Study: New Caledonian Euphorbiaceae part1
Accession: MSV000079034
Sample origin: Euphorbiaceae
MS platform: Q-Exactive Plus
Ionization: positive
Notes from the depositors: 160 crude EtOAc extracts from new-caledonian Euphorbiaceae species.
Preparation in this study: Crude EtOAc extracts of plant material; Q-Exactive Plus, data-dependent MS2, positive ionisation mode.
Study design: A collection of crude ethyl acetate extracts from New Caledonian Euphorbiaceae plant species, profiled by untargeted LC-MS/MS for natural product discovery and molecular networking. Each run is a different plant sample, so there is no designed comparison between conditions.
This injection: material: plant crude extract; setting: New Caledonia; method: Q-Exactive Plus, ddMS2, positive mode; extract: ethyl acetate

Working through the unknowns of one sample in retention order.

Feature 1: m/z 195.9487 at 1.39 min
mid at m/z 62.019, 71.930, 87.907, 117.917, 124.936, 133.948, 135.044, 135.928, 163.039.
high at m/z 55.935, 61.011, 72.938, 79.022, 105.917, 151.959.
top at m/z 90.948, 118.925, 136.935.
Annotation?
Likely inorganic or metal-containing ion.

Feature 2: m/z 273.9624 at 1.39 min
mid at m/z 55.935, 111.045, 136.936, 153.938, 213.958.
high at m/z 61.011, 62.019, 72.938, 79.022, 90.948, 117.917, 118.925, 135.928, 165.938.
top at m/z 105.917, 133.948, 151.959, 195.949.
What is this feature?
Likely inorganic or metal-containing ion.

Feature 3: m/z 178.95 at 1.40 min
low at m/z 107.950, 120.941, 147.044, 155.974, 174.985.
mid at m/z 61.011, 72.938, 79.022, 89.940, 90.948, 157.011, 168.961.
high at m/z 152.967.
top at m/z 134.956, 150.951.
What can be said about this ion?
Likely inorganic or metal-containing ion.

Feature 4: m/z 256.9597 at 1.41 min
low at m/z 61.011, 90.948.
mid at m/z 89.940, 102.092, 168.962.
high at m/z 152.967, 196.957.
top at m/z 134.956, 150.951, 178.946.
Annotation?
Likely inorganic or metal-containing ion.

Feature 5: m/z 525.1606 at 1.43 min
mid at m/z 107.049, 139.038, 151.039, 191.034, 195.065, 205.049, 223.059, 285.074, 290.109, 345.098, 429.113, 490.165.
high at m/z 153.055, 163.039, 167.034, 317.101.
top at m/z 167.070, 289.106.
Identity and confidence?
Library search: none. No confident formula. Low-mass fragments fit 153.055 C8H9O3+, 107.049 C7H7O+.

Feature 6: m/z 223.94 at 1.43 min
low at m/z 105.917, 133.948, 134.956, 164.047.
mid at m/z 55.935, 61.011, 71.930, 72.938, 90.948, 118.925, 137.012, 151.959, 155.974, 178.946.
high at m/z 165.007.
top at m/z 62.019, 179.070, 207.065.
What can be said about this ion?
Likely inorganic or metal-containing ion.

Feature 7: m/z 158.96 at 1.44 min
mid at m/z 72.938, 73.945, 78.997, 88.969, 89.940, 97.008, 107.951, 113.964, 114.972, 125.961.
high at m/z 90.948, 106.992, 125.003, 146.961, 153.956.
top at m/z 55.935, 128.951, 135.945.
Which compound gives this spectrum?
Likely inorganic or metal-containing ion.

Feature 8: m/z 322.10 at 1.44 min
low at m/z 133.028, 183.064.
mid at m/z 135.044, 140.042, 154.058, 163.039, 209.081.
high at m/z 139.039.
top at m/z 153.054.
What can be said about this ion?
[M+H]+ of C16H16O7; best candidate, uncertain: 4'-Methyl-epigallocatechin, COc1c(O)cc(C2Oc3cc(O)cc(O)c3CC2O)cc1O. The selected precursor is its M+1 isotope peak.

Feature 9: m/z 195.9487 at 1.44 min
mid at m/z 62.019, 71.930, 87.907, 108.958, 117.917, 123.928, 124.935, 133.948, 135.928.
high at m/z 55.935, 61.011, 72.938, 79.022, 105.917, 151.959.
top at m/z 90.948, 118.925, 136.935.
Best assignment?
Likely inorganic or metal-containing ion.

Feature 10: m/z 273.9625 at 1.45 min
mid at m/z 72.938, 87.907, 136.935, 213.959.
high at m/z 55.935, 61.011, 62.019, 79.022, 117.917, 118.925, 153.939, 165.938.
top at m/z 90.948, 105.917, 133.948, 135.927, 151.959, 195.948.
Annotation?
Likely inorganic or metal-containing ion.

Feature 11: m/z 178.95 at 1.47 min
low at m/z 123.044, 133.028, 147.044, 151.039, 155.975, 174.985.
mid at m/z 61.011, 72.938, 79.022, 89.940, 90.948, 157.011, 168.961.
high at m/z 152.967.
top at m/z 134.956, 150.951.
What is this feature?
Likely inorganic or metal-containing ion.

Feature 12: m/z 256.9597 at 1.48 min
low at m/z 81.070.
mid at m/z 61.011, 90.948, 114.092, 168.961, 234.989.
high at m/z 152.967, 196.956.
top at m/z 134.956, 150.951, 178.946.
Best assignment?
Likely inorganic or metal-containing ion.

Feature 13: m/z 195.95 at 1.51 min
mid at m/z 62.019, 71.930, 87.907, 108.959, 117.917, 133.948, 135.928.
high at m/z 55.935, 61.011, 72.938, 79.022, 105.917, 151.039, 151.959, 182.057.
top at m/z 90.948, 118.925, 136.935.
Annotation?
Likely inorganic or metal-containing ion.

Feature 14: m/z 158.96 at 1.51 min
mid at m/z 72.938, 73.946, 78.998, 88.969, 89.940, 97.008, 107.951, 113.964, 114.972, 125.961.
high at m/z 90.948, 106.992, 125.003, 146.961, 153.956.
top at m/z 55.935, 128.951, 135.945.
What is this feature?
Likely inorganic or metal-containing ion.

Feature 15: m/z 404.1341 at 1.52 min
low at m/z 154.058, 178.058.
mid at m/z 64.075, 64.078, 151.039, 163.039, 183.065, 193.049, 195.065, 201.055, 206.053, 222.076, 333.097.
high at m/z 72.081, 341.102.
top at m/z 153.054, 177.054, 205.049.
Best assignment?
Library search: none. No confident formula. Low-mass fragments fit 72.081 C4H10N+.

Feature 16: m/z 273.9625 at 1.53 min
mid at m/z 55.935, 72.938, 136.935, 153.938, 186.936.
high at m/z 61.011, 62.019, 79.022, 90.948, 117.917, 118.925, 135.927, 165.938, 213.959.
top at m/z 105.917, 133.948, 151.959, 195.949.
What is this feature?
Likely inorganic or metal-containing ion.

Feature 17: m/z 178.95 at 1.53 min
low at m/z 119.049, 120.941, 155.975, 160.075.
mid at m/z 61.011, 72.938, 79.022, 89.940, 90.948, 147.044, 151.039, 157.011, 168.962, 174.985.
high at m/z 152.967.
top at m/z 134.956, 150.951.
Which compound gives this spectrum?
Likely inorganic or metal-containing ion.

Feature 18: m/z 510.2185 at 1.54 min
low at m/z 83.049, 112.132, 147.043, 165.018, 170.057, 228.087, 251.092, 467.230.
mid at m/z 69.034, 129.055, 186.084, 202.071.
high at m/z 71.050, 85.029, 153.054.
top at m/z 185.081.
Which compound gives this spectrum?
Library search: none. No confident formula. Low-mass fragments fit 129.055 C6H9O3+, 85.029 C4H5O2+, 71.050 C4H7O+, 69.034 C4H5O+.

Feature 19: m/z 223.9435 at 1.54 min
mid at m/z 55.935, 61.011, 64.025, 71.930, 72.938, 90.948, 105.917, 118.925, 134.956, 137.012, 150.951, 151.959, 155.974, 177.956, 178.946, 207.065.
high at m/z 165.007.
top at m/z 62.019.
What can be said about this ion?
Likely inorganic or metal-containing ion.

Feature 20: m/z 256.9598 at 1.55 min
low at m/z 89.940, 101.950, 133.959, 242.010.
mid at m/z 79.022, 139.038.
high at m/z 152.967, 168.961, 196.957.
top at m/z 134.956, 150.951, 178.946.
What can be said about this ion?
Likely inorganic or metal-containing ion.

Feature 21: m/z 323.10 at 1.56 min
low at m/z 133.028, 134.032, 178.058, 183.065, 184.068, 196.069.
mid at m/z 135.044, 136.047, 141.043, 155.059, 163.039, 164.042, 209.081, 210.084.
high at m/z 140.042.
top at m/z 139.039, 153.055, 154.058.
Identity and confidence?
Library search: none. No confident formula. Low-mass fragments fit 153.055 C8H9O3+, 139.039 C7H7O3+.

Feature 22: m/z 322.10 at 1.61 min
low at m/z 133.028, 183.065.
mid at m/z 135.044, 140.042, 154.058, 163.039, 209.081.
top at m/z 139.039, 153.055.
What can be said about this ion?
[M+H]+ of C16H16O7; best candidate, uncertain: 4'-Methyl-epigallocatechin, COc1c(O)cc(C2Oc3cc(O)cc(O)c3CC2O)cc1O. The selected precursor is its M+1 isotope peak.

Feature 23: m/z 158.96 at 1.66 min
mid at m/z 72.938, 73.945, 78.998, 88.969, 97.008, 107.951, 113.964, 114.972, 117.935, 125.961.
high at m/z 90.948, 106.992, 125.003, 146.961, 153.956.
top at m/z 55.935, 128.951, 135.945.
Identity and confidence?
Likely inorganic or metal-containing ion.

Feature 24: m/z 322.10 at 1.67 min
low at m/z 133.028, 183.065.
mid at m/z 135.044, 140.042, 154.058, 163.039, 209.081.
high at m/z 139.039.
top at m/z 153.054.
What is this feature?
[M+H]+ of C16H16O7; best candidate, uncertain: 4'-Methyl-epigallocatechin, COc1c(O)cc(C2Oc3cc(O)cc(O)c3CC2O)cc1O. Likely class: Flavonoids. The selected precursor is its M+1 isotope peak.

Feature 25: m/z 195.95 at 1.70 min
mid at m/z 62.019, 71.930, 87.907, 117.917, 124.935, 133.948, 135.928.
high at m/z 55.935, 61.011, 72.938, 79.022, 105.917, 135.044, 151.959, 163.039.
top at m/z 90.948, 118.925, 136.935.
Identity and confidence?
Likely inorganic or metal-containing ion.
